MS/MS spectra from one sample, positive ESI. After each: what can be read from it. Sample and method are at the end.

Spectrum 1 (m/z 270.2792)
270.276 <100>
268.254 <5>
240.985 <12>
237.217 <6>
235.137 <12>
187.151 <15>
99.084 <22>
Best ion formula, uncertain: C17H36NO+. This scan alone may not settle the call. Retention 9.5 min.

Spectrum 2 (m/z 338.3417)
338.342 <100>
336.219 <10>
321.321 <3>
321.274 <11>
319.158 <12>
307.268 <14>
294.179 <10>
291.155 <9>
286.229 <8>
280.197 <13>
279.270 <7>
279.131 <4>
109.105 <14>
Best ion formula, uncertain: C22H44NO+. This scan alone may not settle the call. Retention 9.6 min.

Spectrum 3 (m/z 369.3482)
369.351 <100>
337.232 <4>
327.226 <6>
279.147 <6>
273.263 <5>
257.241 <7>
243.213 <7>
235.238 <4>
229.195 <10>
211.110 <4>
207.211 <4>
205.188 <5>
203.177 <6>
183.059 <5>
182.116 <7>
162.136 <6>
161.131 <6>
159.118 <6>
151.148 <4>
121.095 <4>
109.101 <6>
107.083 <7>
Best ion formula, uncertain: C27H45+. This scan alone may not settle the call. Retention 9.6 min.

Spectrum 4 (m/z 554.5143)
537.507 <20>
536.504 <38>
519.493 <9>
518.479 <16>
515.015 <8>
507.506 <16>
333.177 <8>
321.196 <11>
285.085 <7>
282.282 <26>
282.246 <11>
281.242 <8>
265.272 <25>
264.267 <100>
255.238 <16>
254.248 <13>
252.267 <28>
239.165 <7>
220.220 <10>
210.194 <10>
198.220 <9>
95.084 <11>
Likely the lipid Cer 34:1;O3 (C34H67NO4, [M+H]+). Retention 9.6 min.
Fragment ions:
- 536.504 C34H66NO3+ (loss of H2O)
- 264.267 C18H34N+
- 254.248 C16H32NO+
- 252.267 C17H34N+
- 239.165 C14H23O3+
- 198.220 C13H28N+
- 95.084 C7H11+

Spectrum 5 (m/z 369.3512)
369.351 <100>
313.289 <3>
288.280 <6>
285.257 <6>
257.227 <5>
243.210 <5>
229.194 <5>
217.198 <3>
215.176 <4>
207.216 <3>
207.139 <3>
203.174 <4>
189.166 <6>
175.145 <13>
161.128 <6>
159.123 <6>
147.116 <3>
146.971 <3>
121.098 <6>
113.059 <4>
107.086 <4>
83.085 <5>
Composition C27H45+; not identified further. Retention 9.6 min.

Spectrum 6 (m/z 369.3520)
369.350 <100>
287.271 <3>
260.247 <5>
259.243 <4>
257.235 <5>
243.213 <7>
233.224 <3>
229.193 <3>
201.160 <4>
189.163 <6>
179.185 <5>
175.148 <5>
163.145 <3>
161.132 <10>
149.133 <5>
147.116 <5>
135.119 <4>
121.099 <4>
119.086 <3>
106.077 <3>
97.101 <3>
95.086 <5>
Best ion formula, uncertain: C27H45+. Retention 9.6 min.
Chance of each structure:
- 5-beta-cholestan-3-beta,6-beta-diol, CC(C)CCCC(C)C1CCC2C3CC(O)C4CC(O)CCC4(C)C3CCC12C as [M+H-2H2O]+ 0.04
- CCC(CC)CC(C)C1CCC2C3CC=C4CC(O)CCC4(C)C3CCC12C as [M+H-H2O]+ 0.04
- CC(CCC(C)(C)C)C1CCC2C3CC=C4CC(O)CCC4(C)C3CCC12C as [M+H-H2O]+ 0.03
- other 0.89
Fragment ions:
- 369.350 precursor
- 287.271 C21H35+ (loss of C6H10)
- 259.243 C19H31+
- 233.224 C17H29+
- 189.163 C14H21+
- 175.148 C13H19+
- 161.132 C12H17+
- 149.133 C11H17+
- 147.116 C11H15+
- 119.086 C9H11+
- 97.101 C7H13+
- 95.086 C7H11+

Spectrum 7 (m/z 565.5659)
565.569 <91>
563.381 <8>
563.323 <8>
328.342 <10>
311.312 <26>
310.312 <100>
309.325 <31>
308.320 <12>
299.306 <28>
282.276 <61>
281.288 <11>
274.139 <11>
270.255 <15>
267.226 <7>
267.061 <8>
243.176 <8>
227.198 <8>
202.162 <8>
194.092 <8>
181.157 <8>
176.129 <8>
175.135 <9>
Best ion formula, uncertain: C36H73N2O2+. Retention 9.7 min.
Chance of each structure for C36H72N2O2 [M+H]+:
- N-[2-(hexadecanoylamino)ethyl]octadecanamide, CCCCCCCCCCCCCCCCCC(=O)NCCNC(=O)CCCCCCCCCCCCCCC 0.29
- N-[4-(hexadecanoylamino)butyl]hexadecanamide, CCCCCCCCCCCCCCCC(=O)NCCCCNC(=O)CCCCCCCCCCCCCCC 0.05
- other 0.66
Fragment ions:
- 565.569 precursor
- 310.312 C20H40NO+
- 309.325 C20H41N2+
- 299.306 C18H39N2O+

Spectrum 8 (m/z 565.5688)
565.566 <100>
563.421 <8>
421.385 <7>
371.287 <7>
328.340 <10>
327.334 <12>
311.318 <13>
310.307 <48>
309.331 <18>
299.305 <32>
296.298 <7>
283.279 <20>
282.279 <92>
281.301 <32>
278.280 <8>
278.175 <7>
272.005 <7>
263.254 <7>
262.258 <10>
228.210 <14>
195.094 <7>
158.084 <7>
Composition C36H73N2O2+; not identified further. This scan alone may not settle the call. Retention 9.7 min.

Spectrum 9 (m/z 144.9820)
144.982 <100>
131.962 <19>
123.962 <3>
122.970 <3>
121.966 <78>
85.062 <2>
Likely inorganic or metal-containing ion. Retention 9.7 min.

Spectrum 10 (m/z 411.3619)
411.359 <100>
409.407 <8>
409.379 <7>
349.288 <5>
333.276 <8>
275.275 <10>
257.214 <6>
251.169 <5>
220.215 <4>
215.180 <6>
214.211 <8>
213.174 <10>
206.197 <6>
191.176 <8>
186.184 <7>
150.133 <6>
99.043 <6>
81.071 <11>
Best ion formula, uncertain: C29H47O+. This scan alone may not settle the call. Retention 9.7 min.

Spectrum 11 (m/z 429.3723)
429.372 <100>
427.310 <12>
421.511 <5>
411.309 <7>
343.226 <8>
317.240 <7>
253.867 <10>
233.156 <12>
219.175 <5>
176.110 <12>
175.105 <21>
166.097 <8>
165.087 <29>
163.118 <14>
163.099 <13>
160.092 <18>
Composition C29H49O2+; not identified further. This scan alone may not settle the call. Retention 9.7 min.

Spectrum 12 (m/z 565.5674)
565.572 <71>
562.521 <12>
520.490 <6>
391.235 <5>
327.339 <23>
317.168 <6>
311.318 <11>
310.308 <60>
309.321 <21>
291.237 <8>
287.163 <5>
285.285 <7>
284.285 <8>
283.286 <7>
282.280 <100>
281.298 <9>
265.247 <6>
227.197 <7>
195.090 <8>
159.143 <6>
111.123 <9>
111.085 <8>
Ranked ion formulas (unconfirmed): C36H73N2O2+ 0.13. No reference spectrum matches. Retention 9.8 min.

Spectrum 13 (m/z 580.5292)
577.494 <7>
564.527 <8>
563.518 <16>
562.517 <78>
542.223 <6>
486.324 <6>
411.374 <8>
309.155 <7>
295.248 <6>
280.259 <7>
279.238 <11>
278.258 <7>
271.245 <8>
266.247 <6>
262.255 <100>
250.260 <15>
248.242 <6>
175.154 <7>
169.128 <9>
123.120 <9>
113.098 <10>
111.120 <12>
Likely the lipid Cer 36:2;O3 (C36H69NO4, [M+H]+). Retention 9.8 min.
Fragment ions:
- 562.517 C36H68NO3+ (loss of H2O)
- 266.247 C17H32NO+
- 262.255 C18H32N+

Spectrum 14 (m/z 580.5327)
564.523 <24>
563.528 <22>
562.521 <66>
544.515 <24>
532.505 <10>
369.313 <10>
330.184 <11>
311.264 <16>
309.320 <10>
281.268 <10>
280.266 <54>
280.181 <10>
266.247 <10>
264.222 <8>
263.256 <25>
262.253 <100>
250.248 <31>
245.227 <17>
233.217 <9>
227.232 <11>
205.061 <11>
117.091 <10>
Composition C36H70NO4+; not identified further. This scan alone may not settle the call. Retention 9.8 min.

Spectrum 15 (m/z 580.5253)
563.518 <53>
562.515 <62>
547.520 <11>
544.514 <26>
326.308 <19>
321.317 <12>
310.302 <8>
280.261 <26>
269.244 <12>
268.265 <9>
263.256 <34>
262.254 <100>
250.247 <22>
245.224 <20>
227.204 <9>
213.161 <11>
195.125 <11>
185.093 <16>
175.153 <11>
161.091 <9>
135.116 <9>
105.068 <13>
Composition C36H70NO4+; not identified further. This scan alone may not settle the call. Retention 9.8 min.

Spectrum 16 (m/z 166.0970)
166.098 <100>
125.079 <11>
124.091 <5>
Best ion formula, uncertain: C8H12N3O+. This scan alone may not settle the call. Retention 9.9 min.

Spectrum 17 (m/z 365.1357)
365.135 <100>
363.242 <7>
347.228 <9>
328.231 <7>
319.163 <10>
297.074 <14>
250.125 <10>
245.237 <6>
Best ion formula, uncertain: C20H22NaO5+. Another ion of the same compound would help confirm this. Retention 9.9 min.

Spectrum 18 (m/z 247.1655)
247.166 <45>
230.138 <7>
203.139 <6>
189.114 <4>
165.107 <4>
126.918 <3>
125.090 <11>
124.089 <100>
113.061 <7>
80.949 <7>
Composition C12H19N6+; not identified further. This scan alone may not settle the call. Much of the strong signal is not assigned to this ion. Retention 9.9 min.

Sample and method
Organism or sample type: Homo sapiens
MS platform: maXis
Preparation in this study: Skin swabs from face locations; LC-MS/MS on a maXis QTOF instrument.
Sample metadata: time: day 1, 24 hours after first use; material: facial skin swab; treatment: Colgate facial cleanser
Project: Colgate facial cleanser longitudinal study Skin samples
Keywords: Facial cleanser, skin, temporal
